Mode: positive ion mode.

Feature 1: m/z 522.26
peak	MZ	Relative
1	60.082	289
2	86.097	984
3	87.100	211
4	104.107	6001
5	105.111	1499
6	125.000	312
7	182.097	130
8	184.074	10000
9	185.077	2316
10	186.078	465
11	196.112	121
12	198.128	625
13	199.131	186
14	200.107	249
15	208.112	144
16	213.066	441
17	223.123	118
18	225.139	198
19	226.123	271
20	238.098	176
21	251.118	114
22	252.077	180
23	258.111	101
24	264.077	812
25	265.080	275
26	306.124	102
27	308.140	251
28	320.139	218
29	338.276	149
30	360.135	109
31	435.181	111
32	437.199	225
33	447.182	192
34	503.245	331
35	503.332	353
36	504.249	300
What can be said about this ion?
Low-mass fragments fit 104.107 C5H14NO+, 86.097 C5H12N+. Commonly read as 104.107 (choline), though other structures fit. Retention time: 39.6 min.

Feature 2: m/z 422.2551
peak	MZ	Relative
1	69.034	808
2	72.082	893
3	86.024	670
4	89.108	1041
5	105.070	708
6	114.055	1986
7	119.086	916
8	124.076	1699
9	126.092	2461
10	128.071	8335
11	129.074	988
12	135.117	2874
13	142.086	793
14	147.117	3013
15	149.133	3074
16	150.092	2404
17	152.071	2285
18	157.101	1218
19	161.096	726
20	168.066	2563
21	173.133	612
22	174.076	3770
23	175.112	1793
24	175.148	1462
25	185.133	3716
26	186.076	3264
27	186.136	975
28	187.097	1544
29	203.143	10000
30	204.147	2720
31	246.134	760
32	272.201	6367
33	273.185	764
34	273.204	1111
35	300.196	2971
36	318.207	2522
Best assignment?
Low-mass fragments fit 157.101 C12H13+, 149.133 C11H17+, 147.117 C11H15+, 126.092 C7H12NO+, 124.076 C7H10NO+, 119.086 C9H11+, 114.055 C5H8NO2+, 105.070 C8H9+, 89.108 C4H13N2+, 86.024 C3H4NO2+, 72.082 C4H10N+, 69.034 C4H5O+. Retention time: 39.5 min.

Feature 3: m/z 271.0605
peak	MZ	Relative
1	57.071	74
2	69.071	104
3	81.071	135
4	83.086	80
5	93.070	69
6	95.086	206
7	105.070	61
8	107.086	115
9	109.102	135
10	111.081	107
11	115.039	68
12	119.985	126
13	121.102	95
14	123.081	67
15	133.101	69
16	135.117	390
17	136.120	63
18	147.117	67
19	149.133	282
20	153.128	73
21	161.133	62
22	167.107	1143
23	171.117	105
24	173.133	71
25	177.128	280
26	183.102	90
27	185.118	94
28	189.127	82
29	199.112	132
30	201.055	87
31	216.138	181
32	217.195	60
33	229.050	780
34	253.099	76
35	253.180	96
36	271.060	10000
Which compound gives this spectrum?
Low-mass fragments fit 115.039 C5H7O3+, 69.071 C5H9+, 57.071 C4H9+. Retention time: 39.5 min.

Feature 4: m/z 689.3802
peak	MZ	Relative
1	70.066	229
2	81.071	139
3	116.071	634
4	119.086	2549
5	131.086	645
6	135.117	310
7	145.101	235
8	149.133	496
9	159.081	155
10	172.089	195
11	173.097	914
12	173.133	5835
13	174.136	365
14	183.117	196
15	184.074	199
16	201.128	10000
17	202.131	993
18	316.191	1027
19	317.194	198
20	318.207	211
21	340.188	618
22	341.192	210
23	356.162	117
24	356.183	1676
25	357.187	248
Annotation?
Low-mass fragments fit 131.086 C10H11+, 119.086 C9H11+, 116.071 C5H10NO2+. Retention time: 39.5 min.

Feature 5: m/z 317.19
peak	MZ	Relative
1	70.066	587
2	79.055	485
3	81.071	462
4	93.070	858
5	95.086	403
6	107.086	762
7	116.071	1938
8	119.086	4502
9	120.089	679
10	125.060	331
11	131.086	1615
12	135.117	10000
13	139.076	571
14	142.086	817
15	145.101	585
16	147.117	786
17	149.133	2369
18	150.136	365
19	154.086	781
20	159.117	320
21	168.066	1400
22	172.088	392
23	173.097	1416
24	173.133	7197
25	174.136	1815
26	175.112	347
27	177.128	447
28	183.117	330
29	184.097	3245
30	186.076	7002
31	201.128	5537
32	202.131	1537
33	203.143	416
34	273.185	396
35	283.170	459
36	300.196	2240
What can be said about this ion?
Low-mass fragments fit 149.133 C11H17+, 147.117 C11H15+, 145.101 C11H13+, 131.086 C10H11+, 119.086 C9H11+, 116.071 C5H10NO2+, 107.086 C8H11+, 93.070 C7H9+, 70.066 C4H8N+. Retention time: 39.6 min.

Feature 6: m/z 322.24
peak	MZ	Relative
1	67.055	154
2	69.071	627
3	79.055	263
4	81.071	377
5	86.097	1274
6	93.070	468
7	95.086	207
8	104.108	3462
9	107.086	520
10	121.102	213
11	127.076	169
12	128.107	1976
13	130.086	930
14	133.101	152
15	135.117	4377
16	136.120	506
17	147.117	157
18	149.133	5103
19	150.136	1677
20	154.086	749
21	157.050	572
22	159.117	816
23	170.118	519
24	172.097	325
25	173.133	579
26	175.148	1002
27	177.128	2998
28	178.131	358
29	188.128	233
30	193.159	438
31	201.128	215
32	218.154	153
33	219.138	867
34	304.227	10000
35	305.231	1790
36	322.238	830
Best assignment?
Low-mass fragments fit 107.086 C8H11+, 104.108 C5H14NO+, 86.097 C5H12N+, 69.071 C5H9+. Commonly read as 104.108 (choline), though other structures fit. Retention time: 39.5 min.

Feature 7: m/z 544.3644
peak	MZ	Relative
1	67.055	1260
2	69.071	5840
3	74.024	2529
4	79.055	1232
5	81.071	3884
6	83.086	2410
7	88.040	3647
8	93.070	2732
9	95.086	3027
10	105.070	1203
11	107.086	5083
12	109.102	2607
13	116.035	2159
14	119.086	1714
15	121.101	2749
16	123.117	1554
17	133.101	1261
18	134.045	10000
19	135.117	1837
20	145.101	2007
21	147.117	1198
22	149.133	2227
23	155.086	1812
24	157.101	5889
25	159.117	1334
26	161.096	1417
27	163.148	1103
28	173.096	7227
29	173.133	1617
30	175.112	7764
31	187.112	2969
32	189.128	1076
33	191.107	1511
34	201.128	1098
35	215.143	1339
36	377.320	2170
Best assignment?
Low-mass fragments fit 163.148 C12H19+, 159.117 C12H15+, 157.101 C12H13+, 155.086 C12H11+, 149.133 C11H17+, 147.117 C11H15+, 145.101 C11H13+, 133.101 C10H13+, 123.117 C9H15+, 121.101 C9H13+, 119.086 C9H11+, 116.035 C4H6NO3+, 109.102 C8H13+, 107.086 C8H11+, 105.070 C8H9+, 95.086 C7H11+, 93.070 C7H9+, 88.040 C3H6NO2+, 83.086 C6H11+, 81.071 C6H9+, 79.055 C6H7+, 74.024 C2H4NO2+, 69.071 C5H9+, 67.055 C5H7+. Retention time: 39.5 min.

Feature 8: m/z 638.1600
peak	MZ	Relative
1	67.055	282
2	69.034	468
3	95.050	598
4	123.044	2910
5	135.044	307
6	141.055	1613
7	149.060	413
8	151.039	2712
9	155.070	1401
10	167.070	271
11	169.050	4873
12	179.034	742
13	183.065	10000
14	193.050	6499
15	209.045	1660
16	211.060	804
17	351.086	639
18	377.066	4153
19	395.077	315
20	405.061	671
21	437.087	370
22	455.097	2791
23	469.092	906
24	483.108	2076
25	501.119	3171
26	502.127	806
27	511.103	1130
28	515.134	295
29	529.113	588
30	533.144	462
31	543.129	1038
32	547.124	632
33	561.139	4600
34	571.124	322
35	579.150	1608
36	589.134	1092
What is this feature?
Low-mass fragments fit 123.044 C7H7O2+, 95.050 C6H7O+. Retention time: 39.5 min.

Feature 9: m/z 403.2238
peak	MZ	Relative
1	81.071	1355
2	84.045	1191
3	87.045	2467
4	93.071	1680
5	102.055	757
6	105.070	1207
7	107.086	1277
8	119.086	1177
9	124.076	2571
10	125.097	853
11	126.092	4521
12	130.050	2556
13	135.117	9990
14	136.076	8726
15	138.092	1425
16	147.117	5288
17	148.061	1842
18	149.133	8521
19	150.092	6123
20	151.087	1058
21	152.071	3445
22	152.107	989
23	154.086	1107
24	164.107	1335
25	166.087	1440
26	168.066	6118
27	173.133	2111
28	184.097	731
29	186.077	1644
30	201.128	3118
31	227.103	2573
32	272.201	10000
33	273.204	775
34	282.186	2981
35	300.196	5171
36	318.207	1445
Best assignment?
Low-mass fragments fit 149.133 C11H17+, 147.117 C11H15+, 130.050 C5H8NO3+, 126.092 C7H12NO+, 125.097 C8H13O+, 124.076 C7H10NO+, 119.086 C9H11+, 107.086 C8H11+, 105.070 C8H9+, 102.055 C4H8NO2+, 93.071 C7H9+, 87.045 C4H7O2+, 84.045 C4H6NO+, 81.071 C6H9+. Retention time: 39.6 min.

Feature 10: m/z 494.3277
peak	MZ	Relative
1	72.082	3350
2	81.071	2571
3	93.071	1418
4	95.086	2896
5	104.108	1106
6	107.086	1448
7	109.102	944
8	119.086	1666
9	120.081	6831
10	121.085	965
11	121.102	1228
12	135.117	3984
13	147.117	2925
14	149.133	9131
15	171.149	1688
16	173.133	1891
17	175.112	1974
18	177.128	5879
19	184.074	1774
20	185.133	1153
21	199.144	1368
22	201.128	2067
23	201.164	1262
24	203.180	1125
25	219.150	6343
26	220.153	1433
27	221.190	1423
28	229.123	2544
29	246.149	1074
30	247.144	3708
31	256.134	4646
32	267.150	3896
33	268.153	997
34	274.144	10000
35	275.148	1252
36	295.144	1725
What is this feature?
Low-mass fragments fit 149.133 C11H17+, 147.117 C11H15+, 121.102 C9H13+, 120.081 C8H10N+, 119.086 C9H11+, 109.102 C8H13+, 107.086 C8H11+, 104.108 C5H14NO+, 95.086 C7H11+, 93.071 C7H9+, 81.071 C6H9+, 72.082 C4H10N+. Commonly read as 120.081 (phenylalanine immonium), though other structures fit. Retention time: 39.6 min.

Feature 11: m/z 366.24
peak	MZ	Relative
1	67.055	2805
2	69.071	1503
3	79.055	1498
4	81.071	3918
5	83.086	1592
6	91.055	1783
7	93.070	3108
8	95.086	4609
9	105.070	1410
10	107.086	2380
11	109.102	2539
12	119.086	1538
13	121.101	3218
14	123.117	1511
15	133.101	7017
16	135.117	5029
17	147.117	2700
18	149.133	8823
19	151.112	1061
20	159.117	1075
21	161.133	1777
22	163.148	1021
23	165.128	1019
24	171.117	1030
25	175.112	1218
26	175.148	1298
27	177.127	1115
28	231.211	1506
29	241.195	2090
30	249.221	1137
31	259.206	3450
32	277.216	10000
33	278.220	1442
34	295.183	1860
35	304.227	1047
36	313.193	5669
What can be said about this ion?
Low-mass fragments fit 171.117 C13H15+, 163.148 C12H19+, 161.133 C12H17+, 159.117 C12H15+, 149.133 C11H17+, 147.117 C11H15+, 133.101 C10H13+, 123.117 C9H15+, 121.101 C9H13+, 119.086 C9H11+, 109.102 C8H13+, 107.086 C8H11+, 105.070 C8H9+, 95.086 C7H11+, 93.070 C7H9+, 91.055 C7H7+, 83.086 C6H11+, 81.071 C6H9+, 79.055 C6H7+, 69.071 C5H9+, 67.055 C5H7+. Commonly read as 91.055 (benzyl or tropylium), though other structures fit. Retention time: 39.6 min.

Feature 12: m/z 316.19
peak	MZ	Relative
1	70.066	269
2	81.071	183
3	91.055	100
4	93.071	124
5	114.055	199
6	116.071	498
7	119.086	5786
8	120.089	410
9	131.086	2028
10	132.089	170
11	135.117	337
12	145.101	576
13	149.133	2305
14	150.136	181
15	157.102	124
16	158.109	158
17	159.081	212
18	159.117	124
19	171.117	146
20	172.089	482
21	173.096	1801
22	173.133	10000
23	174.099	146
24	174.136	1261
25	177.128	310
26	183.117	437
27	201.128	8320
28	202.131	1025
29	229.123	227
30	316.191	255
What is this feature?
Low-mass fragments fit 149.133 C11H17+, 145.101 C11H13+, 131.086 C10H11+, 119.086 C9H11+. Retention time: 39.6 min.

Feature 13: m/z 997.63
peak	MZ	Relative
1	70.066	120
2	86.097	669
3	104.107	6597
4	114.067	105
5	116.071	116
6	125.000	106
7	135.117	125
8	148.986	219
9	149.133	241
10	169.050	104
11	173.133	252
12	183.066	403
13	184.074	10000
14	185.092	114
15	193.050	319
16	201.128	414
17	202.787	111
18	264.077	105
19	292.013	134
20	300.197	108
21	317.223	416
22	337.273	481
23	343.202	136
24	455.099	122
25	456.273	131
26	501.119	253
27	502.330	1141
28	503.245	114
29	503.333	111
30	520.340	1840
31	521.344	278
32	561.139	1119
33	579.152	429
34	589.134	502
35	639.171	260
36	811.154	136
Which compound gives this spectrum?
Low-mass fragments fit 104.107 C5H14NO+, 86.097 C5H12N+. Commonly read as 104.107 (choline), though other structures fit. Retention time: 39.5 min.

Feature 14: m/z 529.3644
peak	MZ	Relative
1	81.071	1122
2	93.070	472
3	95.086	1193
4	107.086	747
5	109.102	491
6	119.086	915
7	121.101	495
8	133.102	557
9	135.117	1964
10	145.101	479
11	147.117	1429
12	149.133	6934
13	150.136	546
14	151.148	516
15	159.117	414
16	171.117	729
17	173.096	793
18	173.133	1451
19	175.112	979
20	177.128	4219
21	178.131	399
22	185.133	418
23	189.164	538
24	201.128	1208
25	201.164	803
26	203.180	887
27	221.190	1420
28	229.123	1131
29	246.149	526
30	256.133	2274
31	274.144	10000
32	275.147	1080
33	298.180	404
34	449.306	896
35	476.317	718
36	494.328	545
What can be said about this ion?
Low-mass fragments fit 171.117 C13H15+, 151.148 C11H19+, 149.133 C11H17+, 147.117 C11H15+, 133.102 C10H13+, 119.086 C9H11+, 107.086 C8H11+, 95.086 C7H11+, 81.071 C6H9+. Retention time: 39.5 min.

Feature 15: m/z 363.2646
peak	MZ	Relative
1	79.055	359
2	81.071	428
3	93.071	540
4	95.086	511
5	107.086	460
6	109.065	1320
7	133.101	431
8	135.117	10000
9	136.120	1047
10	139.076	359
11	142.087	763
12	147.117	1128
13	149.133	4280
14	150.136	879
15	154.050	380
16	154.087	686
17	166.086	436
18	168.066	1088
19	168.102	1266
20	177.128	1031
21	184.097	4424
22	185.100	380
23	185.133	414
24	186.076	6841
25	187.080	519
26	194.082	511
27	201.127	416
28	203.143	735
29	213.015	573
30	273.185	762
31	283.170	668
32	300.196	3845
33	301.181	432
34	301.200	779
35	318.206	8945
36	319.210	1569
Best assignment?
Low-mass fragments fit 149.133 C11H17+, 147.117 C11H15+, 109.065 C7H9O+, 95.086 C7H11+, 93.071 C7H9+. Retention time: 39.5 min.

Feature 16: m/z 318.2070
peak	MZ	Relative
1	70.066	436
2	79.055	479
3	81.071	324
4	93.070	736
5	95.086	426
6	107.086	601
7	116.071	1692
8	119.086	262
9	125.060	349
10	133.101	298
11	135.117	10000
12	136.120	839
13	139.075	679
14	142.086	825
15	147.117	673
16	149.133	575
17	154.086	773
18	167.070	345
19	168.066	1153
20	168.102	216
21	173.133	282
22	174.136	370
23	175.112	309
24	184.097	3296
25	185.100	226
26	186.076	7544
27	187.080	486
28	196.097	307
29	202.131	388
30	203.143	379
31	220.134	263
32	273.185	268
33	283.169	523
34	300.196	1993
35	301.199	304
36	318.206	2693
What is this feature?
Low-mass fragments fit 149.133 C11H17+, 147.117 C11H15+, 116.071 C5H10NO2+, 107.086 C8H11+, 93.070 C7H9+. Retention time: 39.5 min.

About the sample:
Organism: Aspergillus aculeatus
MS platform: Q Exactive
Dataset: FAC-MS A terreus
Keywords: FAC-MS
